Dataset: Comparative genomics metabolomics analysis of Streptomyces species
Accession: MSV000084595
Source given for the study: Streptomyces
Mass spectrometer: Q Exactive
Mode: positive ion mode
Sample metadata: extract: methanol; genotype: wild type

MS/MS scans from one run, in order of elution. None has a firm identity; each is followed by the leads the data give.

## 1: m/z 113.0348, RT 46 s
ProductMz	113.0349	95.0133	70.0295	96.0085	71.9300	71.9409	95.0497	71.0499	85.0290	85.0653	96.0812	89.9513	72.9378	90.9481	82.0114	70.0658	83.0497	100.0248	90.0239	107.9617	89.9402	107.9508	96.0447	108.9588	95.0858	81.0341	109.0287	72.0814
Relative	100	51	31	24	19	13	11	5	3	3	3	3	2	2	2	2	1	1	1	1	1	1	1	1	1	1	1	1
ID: Ion formula C4H5N2O2+; adduct and structure open.

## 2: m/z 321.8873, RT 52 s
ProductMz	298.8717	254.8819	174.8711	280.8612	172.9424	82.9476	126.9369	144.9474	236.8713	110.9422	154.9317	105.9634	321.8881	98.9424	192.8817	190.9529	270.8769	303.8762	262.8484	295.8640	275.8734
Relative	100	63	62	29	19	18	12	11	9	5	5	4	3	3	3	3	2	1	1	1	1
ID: Reads as inorganic or metal-containing ion. Confidence 0.80.

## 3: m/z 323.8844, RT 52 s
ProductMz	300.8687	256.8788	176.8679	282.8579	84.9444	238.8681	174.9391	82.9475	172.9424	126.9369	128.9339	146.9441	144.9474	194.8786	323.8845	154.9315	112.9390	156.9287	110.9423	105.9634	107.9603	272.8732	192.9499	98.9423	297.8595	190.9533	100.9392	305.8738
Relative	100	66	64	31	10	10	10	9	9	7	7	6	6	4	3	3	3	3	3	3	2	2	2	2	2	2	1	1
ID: Reads as inorganic or metal-containing ion. Confidence 0.80.

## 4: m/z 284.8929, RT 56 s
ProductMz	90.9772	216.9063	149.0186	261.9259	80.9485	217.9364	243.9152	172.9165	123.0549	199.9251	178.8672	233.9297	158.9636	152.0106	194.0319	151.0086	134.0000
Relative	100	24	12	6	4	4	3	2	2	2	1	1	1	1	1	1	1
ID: Reads as inorganic or metal-containing ion. Confidence 0.65.

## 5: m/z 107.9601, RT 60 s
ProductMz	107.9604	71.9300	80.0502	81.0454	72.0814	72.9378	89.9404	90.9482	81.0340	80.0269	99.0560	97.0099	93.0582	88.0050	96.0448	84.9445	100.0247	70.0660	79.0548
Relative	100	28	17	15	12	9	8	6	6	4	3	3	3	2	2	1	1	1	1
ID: No confident formula. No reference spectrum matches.

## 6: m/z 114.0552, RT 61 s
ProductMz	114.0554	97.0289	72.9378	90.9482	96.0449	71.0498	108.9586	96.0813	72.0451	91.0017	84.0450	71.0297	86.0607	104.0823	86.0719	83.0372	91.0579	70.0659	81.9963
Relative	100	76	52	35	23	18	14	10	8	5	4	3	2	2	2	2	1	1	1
label	precursor	C5H5O2+	-	-	C5H6NO+	C4H7O+	-	-	C3H6NO+	-	C4H6NO+	-	-	-	-	-	-	-	-
ID: Tentative composition C5H8NO2+. Confidence 0.81.

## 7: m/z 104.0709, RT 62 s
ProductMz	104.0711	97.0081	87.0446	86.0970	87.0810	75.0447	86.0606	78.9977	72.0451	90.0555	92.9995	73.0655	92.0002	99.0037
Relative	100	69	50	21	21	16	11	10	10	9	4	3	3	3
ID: C4H10NO2+; most likely C4H9NO2 as [M+H]+. No structure assigned.

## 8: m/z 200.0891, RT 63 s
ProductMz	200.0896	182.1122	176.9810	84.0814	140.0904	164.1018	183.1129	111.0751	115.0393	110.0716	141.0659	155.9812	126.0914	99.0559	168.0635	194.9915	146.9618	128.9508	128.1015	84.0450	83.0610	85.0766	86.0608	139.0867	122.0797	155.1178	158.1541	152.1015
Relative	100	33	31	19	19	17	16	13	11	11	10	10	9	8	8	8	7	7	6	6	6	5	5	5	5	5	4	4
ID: Ion formula C7H15NNaO4+; adduct and structure open. Another ion of the same compound would help confirm this.

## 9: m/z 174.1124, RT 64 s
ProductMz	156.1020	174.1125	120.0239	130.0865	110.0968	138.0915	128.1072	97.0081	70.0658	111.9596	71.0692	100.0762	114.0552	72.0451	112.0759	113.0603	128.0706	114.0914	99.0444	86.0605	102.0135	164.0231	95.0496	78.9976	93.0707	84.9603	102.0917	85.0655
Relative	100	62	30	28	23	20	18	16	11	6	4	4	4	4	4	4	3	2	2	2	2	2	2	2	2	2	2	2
label	C8H14NO2+	precursor	-	C6H12NO2+	C7H12N+	C8H12NO+	C7H14NO+	-	C4H8N+	-	-	C5H10NO+	C5H8NO2+	-	-	-	-	-	-	-	-	-	-	-	-	-	-	-
ID: C8H16NO3+; most likely C8H15NO3 as [M+H]+. No structure assigned. Confidence 0.89.

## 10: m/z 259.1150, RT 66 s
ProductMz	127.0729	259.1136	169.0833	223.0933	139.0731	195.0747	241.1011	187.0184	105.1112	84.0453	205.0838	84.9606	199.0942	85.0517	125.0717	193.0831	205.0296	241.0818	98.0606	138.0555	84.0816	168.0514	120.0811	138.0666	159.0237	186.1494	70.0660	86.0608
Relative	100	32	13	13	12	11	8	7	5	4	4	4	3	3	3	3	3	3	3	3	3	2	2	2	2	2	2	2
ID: Mass differences fit 2 H2O to 223.0933, C5H8O4 to 127.0729. No confident formula. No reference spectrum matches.

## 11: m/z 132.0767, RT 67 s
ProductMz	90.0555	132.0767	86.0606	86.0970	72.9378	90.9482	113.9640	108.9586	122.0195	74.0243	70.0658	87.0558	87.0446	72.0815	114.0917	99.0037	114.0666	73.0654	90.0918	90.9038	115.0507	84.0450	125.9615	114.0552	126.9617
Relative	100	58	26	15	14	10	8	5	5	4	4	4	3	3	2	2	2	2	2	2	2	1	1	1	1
label	C3H8NO2+	precursor	-	-	-	-	-	-	-	C2H4NO2+	-	-	-	-	-	-	-	-	-	-	-	-	-	-	-
ID: Likely Creatine, CN(CC(=O)O)C(=N)N (C4H9N3O2, [M+H]+). Confidence 0.85.
Chance of each structure for C4H9N3O2 [M+H]+: 85% Creatine, CN(CC(=O)O)C(=N)N; 15% none of these

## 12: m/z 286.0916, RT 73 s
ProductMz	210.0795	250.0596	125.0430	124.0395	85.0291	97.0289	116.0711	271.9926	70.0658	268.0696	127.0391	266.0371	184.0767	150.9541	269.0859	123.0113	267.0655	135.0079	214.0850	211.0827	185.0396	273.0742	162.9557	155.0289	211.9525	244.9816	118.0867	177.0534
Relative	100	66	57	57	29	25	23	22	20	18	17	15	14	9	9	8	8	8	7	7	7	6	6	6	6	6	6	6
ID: Mass differences fit C6H10O5 to 124.0395. Low-mass fragments fit 127.0391 C6H7O3+, 124.0395 C6H6NO2+, 118.0867 C5H12NO2+, 116.0711 C5H10NO2+, 97.0289 C5H5O2+, 85.0291 C4H5O2+, 70.0658 C4H8N+. Often a marker: 70.0658 (proline immonium); isomers are possible. No confident formula. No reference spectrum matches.

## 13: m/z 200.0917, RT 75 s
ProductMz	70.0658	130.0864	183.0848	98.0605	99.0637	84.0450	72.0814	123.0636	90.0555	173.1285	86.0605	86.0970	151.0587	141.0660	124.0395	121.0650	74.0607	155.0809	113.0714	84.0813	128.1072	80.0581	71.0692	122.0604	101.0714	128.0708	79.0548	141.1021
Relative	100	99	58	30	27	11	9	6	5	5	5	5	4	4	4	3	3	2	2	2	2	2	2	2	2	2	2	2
label	C4H8N+	C6H12NO2+	-	C5H8NO+	-	C4H6NO+	C4H10N+	-	C3H8NO2+	-	C4H8NO+	C5H12N+	-	-	C6H6NO2+	-	-	-	-	-	-	-	-	-	-	-	-	-
ID: C9H14NO4+; most likely C9H13NO4 as [M+H]+. No structure assigned. Confidence 0.80.

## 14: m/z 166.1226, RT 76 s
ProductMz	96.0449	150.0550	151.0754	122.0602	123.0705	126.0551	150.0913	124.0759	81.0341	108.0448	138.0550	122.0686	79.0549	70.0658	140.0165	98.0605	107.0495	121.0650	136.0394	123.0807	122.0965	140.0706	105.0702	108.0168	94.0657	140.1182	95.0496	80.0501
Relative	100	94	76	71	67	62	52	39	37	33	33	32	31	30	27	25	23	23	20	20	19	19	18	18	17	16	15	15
label	C5H6NO+	-	-	C7H8NO+	-	-	C9H12NO+	C7H10NO+	C5H5O+	C6H6NO+	-	-	C6H7+	C4H8N+	-	C5H8NO+	C7H7O+	C8H9O+	-	C8H11O+	C8H12N+	-	C8H9+	-	C6H8N+	-	C6H7O+	C5H6N+
ID: Tentative composition C10H16NO+. Confidence 0.86.

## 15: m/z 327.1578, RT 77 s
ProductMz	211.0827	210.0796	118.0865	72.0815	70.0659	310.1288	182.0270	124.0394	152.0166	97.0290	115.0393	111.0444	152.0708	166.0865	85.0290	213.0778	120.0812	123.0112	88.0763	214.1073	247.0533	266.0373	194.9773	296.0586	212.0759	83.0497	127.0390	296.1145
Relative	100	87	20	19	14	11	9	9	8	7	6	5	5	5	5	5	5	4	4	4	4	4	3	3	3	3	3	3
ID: Low-mass fragments fit 152.0708 C8H10NO2+, 124.0394 C6H6NO2+, 118.0865 C5H12NO2+, 115.0393 C5H7O3+, 111.0444 C6H7O2+, 97.0290 C5H5O2+, 85.0290 C4H5O2+, 72.0815 C4H10N+, 70.0659 C4H8N+. No confident formula. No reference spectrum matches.
